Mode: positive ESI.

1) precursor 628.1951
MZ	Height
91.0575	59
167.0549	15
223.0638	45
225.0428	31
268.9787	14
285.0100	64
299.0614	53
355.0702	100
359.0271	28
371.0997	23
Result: Likely siloxane background ion. Estimated probability 0.95. Elutes at 8.1 min.

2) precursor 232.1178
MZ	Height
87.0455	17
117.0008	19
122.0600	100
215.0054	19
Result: Ion formula C10H18NO5+; adduct and structure open. A better scan would help confirm this. Estimated probability 0.97. Elutes at 1.1 min.

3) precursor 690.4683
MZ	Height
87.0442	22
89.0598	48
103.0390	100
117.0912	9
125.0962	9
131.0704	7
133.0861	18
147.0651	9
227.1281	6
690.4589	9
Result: Low-mass fragments fit 147.0651 C6H11O4+, 133.0861 C6H13O3+, 131.0704 C6H11O3+, 117.0912 C6H13O2+, 103.0390 C4H7O3+, 89.0598 C4H9O2+, 87.0442 C4H7O2+. Ranked ion formulas (unconfirmed): C34H70NNaO9P+ 0.24; C38H64N3O8+ 0.12. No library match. Elutes at 5.3 min.

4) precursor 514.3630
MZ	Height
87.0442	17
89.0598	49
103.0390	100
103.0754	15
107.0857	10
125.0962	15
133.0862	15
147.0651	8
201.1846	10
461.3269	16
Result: Low-mass fragments fit 147.0651 C6H11O4+, 133.0862 C6H13O3+, 107.0857 C8H11+, 103.0754 C5H11O2+, 103.0390 C4H7O3+, 89.0598 C4H9O2+, 87.0442 C4H7O2+. Formula: undetermined. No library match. Elutes at 5.2 min.

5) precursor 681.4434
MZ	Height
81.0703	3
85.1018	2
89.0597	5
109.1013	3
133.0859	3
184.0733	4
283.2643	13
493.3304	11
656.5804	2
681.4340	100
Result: Low-mass fragments fit 133.0859 C6H13O3+, 109.1013 C8H13+, 89.0597 C4H9O2+, 81.0703 C6H9+. Formula: undetermined. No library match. Elutes at 6.7 min.

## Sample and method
Study organism: Homo sapiens
Acquired on: Q Exactive
Preparation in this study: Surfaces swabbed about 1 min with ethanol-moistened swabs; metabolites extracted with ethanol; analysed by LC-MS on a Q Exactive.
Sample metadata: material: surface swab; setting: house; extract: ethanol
Data set: Homechem LCMS data
